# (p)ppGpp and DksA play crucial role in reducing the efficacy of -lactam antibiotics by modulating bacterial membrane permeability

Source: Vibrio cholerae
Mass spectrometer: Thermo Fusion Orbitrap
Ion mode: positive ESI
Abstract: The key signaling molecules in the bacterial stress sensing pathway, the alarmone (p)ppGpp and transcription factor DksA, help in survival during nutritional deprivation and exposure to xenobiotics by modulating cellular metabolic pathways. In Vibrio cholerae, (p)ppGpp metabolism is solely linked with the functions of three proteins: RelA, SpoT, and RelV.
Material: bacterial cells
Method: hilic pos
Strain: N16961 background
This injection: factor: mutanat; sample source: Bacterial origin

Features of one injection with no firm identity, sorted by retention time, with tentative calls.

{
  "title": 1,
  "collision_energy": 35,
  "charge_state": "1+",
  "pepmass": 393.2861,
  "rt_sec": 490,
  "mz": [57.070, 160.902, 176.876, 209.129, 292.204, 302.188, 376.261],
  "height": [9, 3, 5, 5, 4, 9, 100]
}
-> Mass differences fit NH3 to 376.261. Tentatively CC(C)(C)C(=O)Nc1cc(NC(=O)C(C)(C)C)cc(NC(=O)C(C)(C)C)c1 or a related isomer (C21H33N3O3, [M+NH4]+). Class: Benzene and substituted derivatives. Estimated probability 0.51.
Structure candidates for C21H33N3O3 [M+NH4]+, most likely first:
- CC(C)(C)C(=O)Nc1cc(NC(=O)C(C)(C)C)cc(NC(=O)C(C)(C)C)c1 (43%)
- other (57%)

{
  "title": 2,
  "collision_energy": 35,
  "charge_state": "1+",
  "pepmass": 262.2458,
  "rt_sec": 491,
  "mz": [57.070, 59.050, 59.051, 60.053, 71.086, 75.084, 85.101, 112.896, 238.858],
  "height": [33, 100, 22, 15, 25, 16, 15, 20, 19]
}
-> Likely formula C15H32O3 ([M+H]+, ion C15H33O3+). Class: Organooxygen compounds. What was isolated is the M+1 isotope of that ion. Estimated probability 0.90.

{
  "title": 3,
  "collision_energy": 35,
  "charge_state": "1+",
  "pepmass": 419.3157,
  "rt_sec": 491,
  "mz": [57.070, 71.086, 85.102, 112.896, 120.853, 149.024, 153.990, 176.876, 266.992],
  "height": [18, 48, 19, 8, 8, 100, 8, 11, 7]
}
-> Candidate ion formulas, none certain: C26H43O4+ 0.78. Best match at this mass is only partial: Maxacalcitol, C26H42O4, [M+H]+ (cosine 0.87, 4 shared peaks).

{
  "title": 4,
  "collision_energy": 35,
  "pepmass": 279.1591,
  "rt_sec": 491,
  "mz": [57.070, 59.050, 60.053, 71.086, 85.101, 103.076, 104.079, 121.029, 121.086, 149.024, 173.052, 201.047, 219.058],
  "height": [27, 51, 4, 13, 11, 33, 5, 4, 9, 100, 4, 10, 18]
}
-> Likely formula C16H22O4 ([M+H]+, ion C16H23O4+). Class: Benzene and substituted derivatives. Estimated probability 0.81. The spectrum may be mixed.
Structure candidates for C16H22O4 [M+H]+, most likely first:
- Dibutyl phthalate, CCCCOC(=O)c1ccccc1C(=O)OCCCC (41%)
- Octyl hydrogen phthalate, CCCCCCCCOC(=O)c1ccccc1C(=O)O (12%)
- Diisobutyl phthalate, CC(C)COC(=O)c1ccccc1C(=O)OCC(C)C (9%)
- other (38%)

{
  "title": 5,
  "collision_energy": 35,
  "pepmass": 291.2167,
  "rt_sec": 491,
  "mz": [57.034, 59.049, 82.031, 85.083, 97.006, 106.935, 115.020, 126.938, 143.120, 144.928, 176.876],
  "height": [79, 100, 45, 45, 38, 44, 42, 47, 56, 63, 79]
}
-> Ion formula probably C15H31O5+. Much of the strong signal is not assigned to this ion.

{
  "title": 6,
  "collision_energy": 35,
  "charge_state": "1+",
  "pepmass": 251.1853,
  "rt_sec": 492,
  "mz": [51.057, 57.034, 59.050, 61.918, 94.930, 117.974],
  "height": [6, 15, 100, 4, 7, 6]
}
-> Tentatively Tetrapropylene glycol, CC(O)COC(C)COC(C)COC(C)CO (C12H26O5, [M+H]+). Class: Organooxygen compounds. Estimated probability 0.51.
Structure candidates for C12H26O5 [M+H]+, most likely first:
- Tetrapropylene glycol, CC(O)COC(C)COC(C)COC(C)CO (51%)
- CC(O)COC(C)COCC(C)OCC(C)O (6%)
- 1-[2-[2-(2-hydroxypropoxy)propoxy]propoxy]propan-2-ol, CC(O)COCC(C)OCC(C)OCC(C)O (5%)
- CC(O)COCC(C)OC(C)COCC(C)O (5%)
- 3-[3-[3-(3-hydroxypropoxy)propoxy]propoxy]propan-1-ol, OCCCOCCCOCCCOCCCO (5%)
- other (28%)

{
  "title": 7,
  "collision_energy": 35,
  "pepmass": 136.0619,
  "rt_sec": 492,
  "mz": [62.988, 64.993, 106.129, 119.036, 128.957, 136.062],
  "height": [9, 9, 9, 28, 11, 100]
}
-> Mass differences fit NH3 to 119.036. The ion is C5H6N5+.

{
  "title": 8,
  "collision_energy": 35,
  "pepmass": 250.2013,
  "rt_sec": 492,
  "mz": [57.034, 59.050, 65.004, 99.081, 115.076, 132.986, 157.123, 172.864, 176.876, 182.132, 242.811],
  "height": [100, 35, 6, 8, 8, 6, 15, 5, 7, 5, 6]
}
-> Ion formula probably C12H28NO4+. Estimated probability 0.67.
Structure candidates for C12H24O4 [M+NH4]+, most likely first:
- C=CCOCC(C)OCC(C)OCC(C)O (31%)
- 2-[2-(2-prop-2-enoxypropoxy)propoxy]propan-1-ol, C=CCOC(C)COC(C)COC(C)CO (5%)
- other (64%)

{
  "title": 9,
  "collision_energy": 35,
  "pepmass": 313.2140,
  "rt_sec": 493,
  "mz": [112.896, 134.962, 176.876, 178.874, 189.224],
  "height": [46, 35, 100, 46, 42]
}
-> The ion is C16H34KO3+. Another ion of the same compound would help confirm this. Much of the strong signal is not assigned to this ion.

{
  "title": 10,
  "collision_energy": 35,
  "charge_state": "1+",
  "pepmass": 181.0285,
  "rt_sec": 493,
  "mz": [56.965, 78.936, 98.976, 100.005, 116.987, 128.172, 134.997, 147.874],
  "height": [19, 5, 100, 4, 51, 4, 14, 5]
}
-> Likely inorganic or metal-containing ion. Estimated probability 0.80.

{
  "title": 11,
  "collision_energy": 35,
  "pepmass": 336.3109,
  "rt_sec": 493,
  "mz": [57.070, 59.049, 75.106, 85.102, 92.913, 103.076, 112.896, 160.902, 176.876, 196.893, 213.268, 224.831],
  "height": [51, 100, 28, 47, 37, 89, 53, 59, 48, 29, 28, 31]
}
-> Ion formula probably C18H42NO4+. A better scan would help confirm this.

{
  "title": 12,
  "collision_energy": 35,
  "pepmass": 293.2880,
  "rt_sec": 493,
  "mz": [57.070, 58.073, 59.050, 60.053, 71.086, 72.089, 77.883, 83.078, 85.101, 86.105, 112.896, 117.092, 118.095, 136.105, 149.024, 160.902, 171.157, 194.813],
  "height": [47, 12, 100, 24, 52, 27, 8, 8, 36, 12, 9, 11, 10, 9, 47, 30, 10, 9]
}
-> Likely formula C16H34O3 ([M+NH4]+, ion C16H38NO3+). What was isolated is the M+1 isotope of that ion. Estimated probability 0.89. The spectrum may be mixed.

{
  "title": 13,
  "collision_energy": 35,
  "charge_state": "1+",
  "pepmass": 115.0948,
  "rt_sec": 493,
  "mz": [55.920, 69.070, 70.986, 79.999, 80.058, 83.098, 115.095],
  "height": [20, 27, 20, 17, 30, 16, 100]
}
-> Mass differences fit H2O + NH3 to 80.058. The ion is C6H12NO+. What was isolated is the M+1 isotope of that ion. The spectrum may be mixed.

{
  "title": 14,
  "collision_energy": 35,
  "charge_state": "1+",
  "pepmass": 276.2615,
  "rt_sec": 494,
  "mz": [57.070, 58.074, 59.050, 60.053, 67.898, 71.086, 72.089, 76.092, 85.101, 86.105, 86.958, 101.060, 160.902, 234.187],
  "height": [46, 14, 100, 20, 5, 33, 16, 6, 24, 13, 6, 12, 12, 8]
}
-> Likely formula C16H34O3 ([M+H]+, ion C16H35O3+). What was isolated is the M+1 isotope of that ion. Estimated probability 0.92.

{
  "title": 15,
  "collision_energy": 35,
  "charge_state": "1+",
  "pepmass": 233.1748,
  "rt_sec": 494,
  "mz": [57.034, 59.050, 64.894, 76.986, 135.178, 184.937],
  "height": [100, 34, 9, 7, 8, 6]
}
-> Ion formula probably C12H25O4+. Estimated probability 0.87.
